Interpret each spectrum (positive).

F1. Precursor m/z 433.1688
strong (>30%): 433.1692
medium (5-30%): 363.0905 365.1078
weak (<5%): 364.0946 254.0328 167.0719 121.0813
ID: Likely formula C17H30O11 ([M+Na]+, ion C17H30NaO11+). RT = 2.9 min

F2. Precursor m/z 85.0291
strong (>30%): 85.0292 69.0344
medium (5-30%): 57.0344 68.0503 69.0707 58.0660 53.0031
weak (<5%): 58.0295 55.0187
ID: Tentative composition C4H5O2+. RT = 2.9 min

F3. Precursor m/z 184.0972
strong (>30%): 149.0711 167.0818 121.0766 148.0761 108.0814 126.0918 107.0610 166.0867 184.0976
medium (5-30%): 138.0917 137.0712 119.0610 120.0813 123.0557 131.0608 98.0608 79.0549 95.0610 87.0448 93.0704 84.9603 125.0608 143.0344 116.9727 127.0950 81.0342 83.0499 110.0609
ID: Tentative composition C9H14NO3+. This ion alone may not settle the call. Some main peaks are unassigned, so the spectrum may be mixed. RT = 2.9 min

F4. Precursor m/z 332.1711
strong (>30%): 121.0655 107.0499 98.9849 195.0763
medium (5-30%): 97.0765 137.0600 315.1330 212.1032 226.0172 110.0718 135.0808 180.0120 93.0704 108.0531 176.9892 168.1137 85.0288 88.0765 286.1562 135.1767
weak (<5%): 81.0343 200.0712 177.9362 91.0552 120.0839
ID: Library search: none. No formula scored well. Low-mass fragments fit 168.1137 C8H14N3O+, 135.0808 C9H11O+, 121.0655 C8H9O+, 110.0718 C5H8N3+, 107.0499 C7H7O+, 97.0765 C5H9N2+, 93.0704 C7H9+, 88.0765 C4H10NO+, 85.0288 C4H5O2+. RT = 2.9 min

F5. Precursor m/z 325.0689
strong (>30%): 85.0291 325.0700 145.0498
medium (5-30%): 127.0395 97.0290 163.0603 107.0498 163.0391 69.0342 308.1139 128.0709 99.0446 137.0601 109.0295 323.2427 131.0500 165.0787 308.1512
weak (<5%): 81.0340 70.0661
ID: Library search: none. Formula candidates: C16H14NaO6+ 0.29. Low-mass fragments fit 128.0709 C6H10NO2+, 127.0395 C6H7O3+, 107.0498 C7H7O+, 99.0446 C5H7O2+, 97.0290 C5H5O2+, 85.0291 C4H5O2+, 69.0342 C4H5O+. RT = 2.9 min

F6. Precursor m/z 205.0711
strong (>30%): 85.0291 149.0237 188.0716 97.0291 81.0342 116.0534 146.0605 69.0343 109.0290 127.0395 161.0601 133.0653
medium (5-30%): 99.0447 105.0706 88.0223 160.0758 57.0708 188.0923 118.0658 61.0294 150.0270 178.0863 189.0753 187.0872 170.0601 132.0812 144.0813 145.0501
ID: Ion formula C8H13O6+; adduct and structure open. RT = 3.0 min

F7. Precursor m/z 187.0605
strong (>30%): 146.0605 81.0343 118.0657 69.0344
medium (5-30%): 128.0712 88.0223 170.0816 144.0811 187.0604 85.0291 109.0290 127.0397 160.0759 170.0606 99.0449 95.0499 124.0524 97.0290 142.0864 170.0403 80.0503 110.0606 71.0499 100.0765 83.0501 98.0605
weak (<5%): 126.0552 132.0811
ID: Ion formula C8H11O5+; adduct and structure open. A better scan would help confirm this. Some main peaks are unassigned, so the spectrum may be mixed. RT = 3.0 min

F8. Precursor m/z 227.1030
strong (>30%): 100.1129 108.0815 [C7H10N+] 227.1043 [precursor] 114.9620 210.1129 210.0778 [C10H12NO4+ (loss of NH3)] 184.0969 [C9H14NO3+ (loss of HNCO)] 96.0452 [C5H6NO+] 151.0869 [C8H11N2O+ (loss of C2H4O3)] 95.0499 [C6H7O+] 167.0703 [C9H11O3+ (loss of CH4N2O)] 109.1017 [C8H13+] 182.0818 [C9H12NO3+ (loss of CH3NO)]
medium (5-30%): 103.0394 [C4H7O3+] 122.0605 [C7H8NO+] 81.0704 [C6H9+] 209.0936 [C10H13N2O3+ (loss of H2O)] 71.0498 [C4H7O+] 67.0549 [C5H7+] 149.0710 [C8H9N2O+ (loss of C2H6O3)] 163.0872 [C9H11N2O+ (loss of CH2O2 + H2O)] 93.0703 [C7H9+] 55.0551 [C4H7+] 85.0654 [C5H9O+] 209.1659 81.0341 [C5H5O+] 83.0497 [C5H7O+] 107.0863 [C8H11+]
ID: Ion formula C10H15N2O4+; adduct and structure open. RT = 3.0 min

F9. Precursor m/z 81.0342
strong (>30%): 81.0343 [precursor] 53.0395 [C4H5+ (loss of CO)]
medium (5-30%): 79.0550 67.0425
weak (<5%): 54.0429 51.0238 [C4H3+ (loss of CH2O)] 65.0394
ID: Tentative composition C5H5O+. RT = 3.0 min

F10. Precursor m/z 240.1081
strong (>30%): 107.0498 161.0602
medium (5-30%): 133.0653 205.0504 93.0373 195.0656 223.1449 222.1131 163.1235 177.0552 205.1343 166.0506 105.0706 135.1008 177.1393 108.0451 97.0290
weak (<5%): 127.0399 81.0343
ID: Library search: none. No formula scored well. RT = 3.0 min

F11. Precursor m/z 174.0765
strong (>30%): 98.9849 174.0771 [precursor] 157.0765 87.0448 [C4H7O2+ (loss of C3H5NO2)] 118.0658 156.1024 130.0656 128.0709 [C6H10NO2+ (loss of CH2O2)] 110.0606 [C6H8NO+ (loss of CH2O2 + H2O)]
medium (5-30%): 80.0503 [C5H6N+ (loss of C2H6O4)] 86.0607 [C4H8NO+ (loss of C3H4O3)] 84.0814 [C5H10N+ (loss of C2H2O4)] 70.0661 [C4H8N+] 88.0764 [C4H10NO+ (loss of C3H2O3)] 158.0603 146.0824 [C6H12NO3+ (loss of CO)] 81.0342 [C5H5O+ (loss of C2H7NO3)] 156.0658 [C7H10NO3+ (loss of H2O)] 111.0446 [C6H7O2+ (loss of CH5NO2)] 115.0757 [C6H11O2+ (loss of CHNO2)] 138.0914 128.1072 110.0971 147.0561 130.0870 [C6H12NO2+ (loss of CO2)] 84.0452 [C4H6NO+ (loss of C3H6O3)] 126.0558 [C6H8NO2+ (loss of CH4O2)] 82.0661 [C5H8N+ (loss of C2H4O4)]
ID: Ion formula C7H12NO4+; adduct and structure open. RT = 3.0 min

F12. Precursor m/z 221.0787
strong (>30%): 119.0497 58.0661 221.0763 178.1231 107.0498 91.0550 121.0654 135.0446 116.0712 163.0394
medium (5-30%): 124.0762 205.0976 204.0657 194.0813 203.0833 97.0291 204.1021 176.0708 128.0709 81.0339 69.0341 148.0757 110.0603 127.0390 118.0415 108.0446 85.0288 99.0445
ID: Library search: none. No formula scored well. Low-mass fragments fit 128.0709 C6H10NO2+, 121.0654 C8H9O+, 116.0712 C5H10NO2+, 110.0603 C6H8NO+, 107.0498 C7H7O+, 99.0445 C5H7O2+, 97.0291 C5H5O2+, 91.0550 C7H7+, 85.0288 C4H5O2+, 81.0339 C5H5O+, 69.0341 C4H5O+. RT = 3.0 min

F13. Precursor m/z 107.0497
strong (>30%): 107.0498 [precursor]
medium (5-30%): 80.0503 79.0550 [C6H7+ (loss of CO)] 53.0395 [C4H5+ (loss of C3H2O)]
weak (<5%): 81.0343 [C5H5O+ (loss of C2H2)] 95.0500 55.0187 [C3H3O+ (loss of C4H4)] 68.0139
ID: Ion formula C7H7O+; adduct and structure open. RT = 3.0 min

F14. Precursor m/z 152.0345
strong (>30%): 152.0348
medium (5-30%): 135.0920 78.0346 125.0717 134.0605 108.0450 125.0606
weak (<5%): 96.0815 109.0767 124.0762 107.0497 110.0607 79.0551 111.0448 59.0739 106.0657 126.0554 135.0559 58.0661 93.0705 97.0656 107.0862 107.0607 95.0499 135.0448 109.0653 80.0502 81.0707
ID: Ion formula C7H6NO3+; adduct and structure open. This ion alone may not settle the call. RT = 3.0 min

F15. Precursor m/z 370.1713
strong (>30%): 263.0771 101.0241 [C4H5O3+] 127.0397 [C6H7O3+] 97.0292 [C5H5O2+] 85.0292 [C4H5O2+] 145.0501 [C6H9O4+] 119.0344 [C4H7O4+]
medium (5-30%): 70.0658 245.0660 81.0341 [C5H5O+] 241.0388 99.0450 [C5H7O2+] 69.0342 [C4H5O+] 123.0447 [C7H7O2+] 163.0603 [C6H11O5+] 273.1264 223.0276 208.1053 177.0066 107.0495 [C7H7O+] 335.1314 264.0797 147.0650 [C6H11O4+] 73.0292 [C3H5O2+] 352.1404
weak (<5%): 142.0866 276.2191
ID: Ion formula C14H28NO10+; adduct and structure open. RT = 3.1 min

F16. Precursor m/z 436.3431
strong (>30%): 149.0238 [C8H5O3+]
medium (5-30%): 71.0862 [C5H11+] 167.0340 [C8H7O4+] 163.0602 251.0645 251.1757 150.0268 124.1462
weak (<5%): 137.0593
ID: Likely formula C26H42O4 ([M+NH4]+, ion C26H46NO4+). RT = 3.1 min.
Structure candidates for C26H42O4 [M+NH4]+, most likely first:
Dinonyl phthalate, CCCCCCCCCOC(=O)c1ccccc1C(=O)OCCCCCCCCC, p=0.11
Octyl decyl phthalate, CCCCCCCCCCOC(=O)c1ccccc1C(=O)OCCCCCCCC, p=0.05
1-O-heptyl 2-O-undecyl benzene-1,2-dicarboxylate, CCCCCCCCCCCOC(=O)c1ccccc1C(=O)OCCCCCCC, p=0.04
bis(2-ethylheptyl) benzene-1,2-dicarboxylate, CCCCCC(CC)COC(=O)c1ccccc1C(=O)OCC(CC)CCCCC, p=0.03
not listed, p=0.77

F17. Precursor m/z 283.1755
strong (>30%): 266.1394 89.0604 [C4H9O2+] 105.0705 [C8H9+] 133.0864 [C6H13O3+] 114.9619
medium (5-30%): 134.0974 283.1752 [precursor] 177.1126 [C8H17O4+] 248.1286 171.0243 266.1044 107.0707 [C4H11O3+] 90.0636
weak (<5%): 122.0969 107.0496 [C7H7O+] 123.0443 [C7H7O2+]
ID: Ion formula C12H27O7+; adduct and structure open. RT = 3.1 min

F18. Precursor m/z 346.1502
strong (>30%): 107.0498 [C7H7O+] 85.0292 [C4H5O2+]
medium (5-30%): 145.0502 [C6H9O4+] 346.1490 [precursor] 180.0873 [C6H14NO5+] 97.0291 [C5H5O2+] 127.0394 [C6H7O3+] 108.0529 149.0600 [C9H9O2+] 167.0707 [C9H11O3+] 69.0342 [C4H5O+]
weak (<5%): 233.0815 [C13H13O4+]
ID: [M+NH4]+ of C15H20O8; a weak lead is O=C(O)CCc1ccc(OC2OC(CO)C(O)C(O)C2O)cc1 or something close to it. Likely class: Organooxygen compounds. RT = 3.1 min.
Structure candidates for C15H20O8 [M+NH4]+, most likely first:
O=C(O)CCc1ccc(OC2OC(CO)C(O)C(O)C2O)cc1, p=0.57
COC(=O)Cc1ccc(OC2OC(CO)C(O)C(O)C2O)cc1, p=0.11
Dihydromelilotoside, O=C(O)CCc1ccccc1OC1OC(CO)C(O)C(O)C1O, p=0.04
not listed, p=0.28

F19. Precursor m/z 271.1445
strong (>30%): 107.0498 [C7H7O+] 165.1027 [C9H13N2O+] 271.1448 [precursor]
medium (5-30%): 166.0736 108.0529 166.1059 147.0921 [C9H11N2+]
ID: Likely formula C16H18N2O2 ([M+H]+, ion C16H19N2O2+). RT = 3.1 min

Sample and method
Organism: Cyrtopodium glutiniferum
Acquired on: Q Exactive Plus
Preparation in this study: Orchid extracts analysed on a Q Exactive Plus mass spectrometer.
Dataset: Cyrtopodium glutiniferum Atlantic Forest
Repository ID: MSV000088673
